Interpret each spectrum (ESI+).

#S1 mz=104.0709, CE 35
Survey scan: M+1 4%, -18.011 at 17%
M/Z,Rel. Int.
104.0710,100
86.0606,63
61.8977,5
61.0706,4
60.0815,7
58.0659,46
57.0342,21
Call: [M+H]+ of C4H9NO2; a weak lead is 3-aminoisobutanoic acid, CC(CN)C(=O)O or something close to it. Estimated probability 0.56. Retention time: 616 s.
Chance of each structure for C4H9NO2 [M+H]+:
  3-aminoisobutanoic acid, CC(CN)C(=O)O: 34%
  something else: 66%
Fragment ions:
  57.0342 C3H5O+
  58.0659 C3H8N+
  60.0815 C3H10N+
  86.0606 C4H8NO+
  104.0710 C4H10NO2+ precursor

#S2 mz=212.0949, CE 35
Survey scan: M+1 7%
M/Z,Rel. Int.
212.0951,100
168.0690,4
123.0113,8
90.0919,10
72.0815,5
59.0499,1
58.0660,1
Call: The ion is C7H18NO4S+. Class: Organic sulfonic acids and derivatives. Estimated probability 1.00. Retention time: 616 s.
Chance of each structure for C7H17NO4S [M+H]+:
  C[N+](C)(CCO)CCCS(=O)(=O)[O-]: 30%
  something else: 70%
Fragment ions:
  58.0660 C3H8N+
  59.0499 C3H7O+
  72.0815 C4H10N+
  90.0919 C4H12NO+
  123.0113 C3H7O3S+
  168.0690 C5H14NO3S+
  212.0951 C7H18NO4S+ precursor

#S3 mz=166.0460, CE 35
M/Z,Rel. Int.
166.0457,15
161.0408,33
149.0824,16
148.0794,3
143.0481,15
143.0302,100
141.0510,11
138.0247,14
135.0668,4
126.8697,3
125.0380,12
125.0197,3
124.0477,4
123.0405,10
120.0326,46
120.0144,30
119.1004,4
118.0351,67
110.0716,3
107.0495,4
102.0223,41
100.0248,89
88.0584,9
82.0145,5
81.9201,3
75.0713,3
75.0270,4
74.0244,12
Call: Reads as magnesium adduct ion (MgC5H8N3O2+). Estimated probability 0.85. The spectrum may be mixed. Retention time: 618 s.

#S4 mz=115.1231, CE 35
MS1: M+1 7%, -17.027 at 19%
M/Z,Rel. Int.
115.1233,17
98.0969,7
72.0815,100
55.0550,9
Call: C6H15N2+; most likely C6H14N2 as [M+H]+. No structure assigned. Estimated probability 0.74. Retention time: 619 s.
Chance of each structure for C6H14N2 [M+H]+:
  2,4,5-trimethylimidazolidine, CC1NC(C)C(C)N1: 5%
  2-methyl-1,3-diazepane, CC1NCCCCN1: 4%
  N'-ethenylbutane-1,4-diamine, C=CNCCCCN: 4%
  2-(aziridin-1-yl)-2-methylpropan-1-amine, CC(C)(CN)N1CC1: 3%
  something else: 84%
Fragment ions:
  55.0550 C4H7+
  72.0815 C4H10N+
  98.0969 C6H12N+
  115.1233 C6H15N2+ precursor

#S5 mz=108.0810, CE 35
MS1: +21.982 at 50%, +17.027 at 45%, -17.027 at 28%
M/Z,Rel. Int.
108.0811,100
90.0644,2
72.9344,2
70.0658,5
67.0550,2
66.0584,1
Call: Tentative composition C7H10N+. Estimated probability 0.81. Retention time: 619 s.
Chance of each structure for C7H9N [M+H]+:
  4-(cyclobuten-1-yl)-2,3-dihydroazete, C1=C(C2=NCC2)CC1: 14%
  1,4-dihydroazocine, C1=CCC=CNC=C1: 8%
  something else: 78%
Fragment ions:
  67.0550 C5H7+
  70.0658 C4H8N+
  108.0811 C7H10N+ precursor

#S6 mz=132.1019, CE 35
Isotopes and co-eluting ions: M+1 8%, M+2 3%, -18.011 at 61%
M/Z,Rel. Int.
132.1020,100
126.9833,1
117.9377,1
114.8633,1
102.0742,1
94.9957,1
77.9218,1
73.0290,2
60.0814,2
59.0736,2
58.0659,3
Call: [M+H]+ of C6H13NO2; probably Beta-alanine betaine, C[N+](C)(C)CCC(=O)[O-] or a near isomer. Class: Organonitrogen compounds. Estimated probability 0.74. Retention time: 620 s.
Chance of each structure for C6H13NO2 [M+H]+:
  Beta-alanine betaine, C[N+](C)(C)CCC(=O)[O-]: 74%
  something else: 26%
Fragment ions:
  58.0659 C3H8N+ dimethyliminium
  60.0814 C3H10N+ protonated trimethylamine
  73.0290 C3H5O2+
  132.1020 C6H14NO2+ precursor

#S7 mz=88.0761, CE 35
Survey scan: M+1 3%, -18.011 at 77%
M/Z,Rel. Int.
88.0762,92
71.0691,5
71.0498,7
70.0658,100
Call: Neutral losses: H2O to 70.0658. Low-mass fragments fit 71.0498 C4H7O+. Retention time: 622 s.

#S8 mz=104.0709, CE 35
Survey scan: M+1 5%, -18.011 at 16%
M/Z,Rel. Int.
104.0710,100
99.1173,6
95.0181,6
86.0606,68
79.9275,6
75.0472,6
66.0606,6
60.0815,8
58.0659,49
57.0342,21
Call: [M+H]+ of C4H9NO2; a weak lead is 3-aminoisobutanoic acid, CC(CN)C(=O)O or something close to it. Estimated probability 0.55. Retention time: 627 s.
Chance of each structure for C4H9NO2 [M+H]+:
  3-aminoisobutanoic acid, CC(CN)C(=O)O: 34%
  something else: 66%
Fragment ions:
  57.0342 C3H5O+
  58.0659 C3H8N+
  60.0815 C3H10N+
  86.0606 C4H8NO+
  104.0710 C4H10NO2+ precursor

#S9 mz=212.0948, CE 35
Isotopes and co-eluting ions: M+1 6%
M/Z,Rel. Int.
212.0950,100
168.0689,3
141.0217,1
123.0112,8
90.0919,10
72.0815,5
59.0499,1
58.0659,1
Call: The ion is C7H18NO4S+. Class: Organic sulfonic acids and derivatives. Estimated probability 1.00. Retention time: 628 s.
Chance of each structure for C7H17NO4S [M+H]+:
  C[N+](C)(CCO)CCCS(=O)(=O)[O-]: 30%
  something else: 70%
Fragment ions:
  58.0659 C3H8N+
  59.0499 C3H7O+
  72.0815 C4H10N+
  90.0919 C4H12NO+
  123.0112 C3H7O3S+
  141.0217 C3H9O4S+
  168.0689 C5H14NO3S+
  212.0950 C7H18NO4S+ precursor

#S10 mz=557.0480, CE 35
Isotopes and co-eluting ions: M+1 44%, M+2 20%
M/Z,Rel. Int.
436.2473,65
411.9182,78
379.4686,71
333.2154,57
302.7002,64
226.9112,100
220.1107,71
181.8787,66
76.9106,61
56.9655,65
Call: Likely inorganic or metal-containing ion. Estimated probability 0.65. Retention time: 629 s.

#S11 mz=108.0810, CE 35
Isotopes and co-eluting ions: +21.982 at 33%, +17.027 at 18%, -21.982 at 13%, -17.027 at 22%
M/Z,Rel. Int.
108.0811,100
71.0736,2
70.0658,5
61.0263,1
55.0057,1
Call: Tentative composition C7H10N+. A better scan would help confirm this. Estimated probability 0.79. Retention time: 631 s.
Chance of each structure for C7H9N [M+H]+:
  1,4-dihydroazocine, C1=CCC=CNC=C1: 19%
  1-azabicyclo[3.2.1]octa-2,5-diene, C1=CN2CC=C(C1)C2: 8%
  4-methyl-1-azacyclohepta-1,2,6-triene, CC1C=C=NC=CC1: 8%
  tricyclo[3.2.0.02,4]hept-5-en-6-amine, NC1=C2C(C1)C1CC21: 5%
  something else: 60%
Fragment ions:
  70.0658 C4H8N+
  108.0811 C7H10N+ precursor

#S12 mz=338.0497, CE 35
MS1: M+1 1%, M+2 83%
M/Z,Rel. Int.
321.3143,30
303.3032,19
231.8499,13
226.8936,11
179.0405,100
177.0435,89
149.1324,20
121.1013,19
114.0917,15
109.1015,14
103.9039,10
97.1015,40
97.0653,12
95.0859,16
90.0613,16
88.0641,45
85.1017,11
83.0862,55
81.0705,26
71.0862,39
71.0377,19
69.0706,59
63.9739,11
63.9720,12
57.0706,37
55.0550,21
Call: Low-mass fragments fit 121.1013 C9H13+, 114.0917 C6H12NO+, 109.1015 C8H13+, 97.1015 C7H13+, 97.0653 C6H9O+, 95.0859 C7H11+, 85.1017 C6H13+, 83.0862 C6H11+, 81.0705 C6H9+, 71.0862 C5H11+. Retention time: 632 s.

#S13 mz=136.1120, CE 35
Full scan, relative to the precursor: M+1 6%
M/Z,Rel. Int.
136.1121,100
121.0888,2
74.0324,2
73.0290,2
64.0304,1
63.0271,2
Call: The ion is C9H14N+. Retention time: 636 s.

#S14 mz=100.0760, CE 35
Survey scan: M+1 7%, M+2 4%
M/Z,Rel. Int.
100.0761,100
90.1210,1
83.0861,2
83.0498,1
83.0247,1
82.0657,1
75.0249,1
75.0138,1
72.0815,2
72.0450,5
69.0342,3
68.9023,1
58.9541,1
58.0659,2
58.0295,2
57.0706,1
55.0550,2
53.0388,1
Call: C5H10NO+; most likely C5H9NO as [M+H]+. No structure assigned. Estimated probability 0.86. Retention time: 637 s.
Chance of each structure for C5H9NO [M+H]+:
  Butyl isocyanate, CCCCN=C=O: 16%
  4-ethylazetidin-2-one, CCC1CC(=O)N1: 7%
  something else: 77%
Fragment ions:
  53.0388 C4H5+
  55.0550 C4H7+
  57.0706 C4H9+
  58.0295 C2H4NO+
  58.0659 C3H8N+
  69.0342 C4H5O+
  72.0450 C3H6NO+
  72.0815 C4H10N+
  82.0657 C5H8N+
  83.0498 C5H7O+
  100.0761 C5H10NO+ precursor

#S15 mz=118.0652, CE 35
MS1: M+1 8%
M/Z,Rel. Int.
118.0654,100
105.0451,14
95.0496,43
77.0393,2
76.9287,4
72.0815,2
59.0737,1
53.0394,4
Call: Tentative composition C8H8N+. Retention time: 637 s.

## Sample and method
Instrument: Q Exactive
Preparation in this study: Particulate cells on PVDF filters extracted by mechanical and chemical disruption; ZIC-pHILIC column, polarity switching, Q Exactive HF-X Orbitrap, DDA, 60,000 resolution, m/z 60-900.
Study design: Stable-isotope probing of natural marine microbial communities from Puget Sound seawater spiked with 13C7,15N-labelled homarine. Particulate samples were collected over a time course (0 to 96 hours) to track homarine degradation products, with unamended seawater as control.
Method: HILIC positive mode DDA
Dose: 90 nM
Treatment: 13C7,15N-labelled homarine
Latitude and longitude as deposited: 48.15 N, 123.01 W
Time: 6 hours
Material: marine particulate matter on filter
Setting: Puget Sound seawater, 8 m depth, summer
Project: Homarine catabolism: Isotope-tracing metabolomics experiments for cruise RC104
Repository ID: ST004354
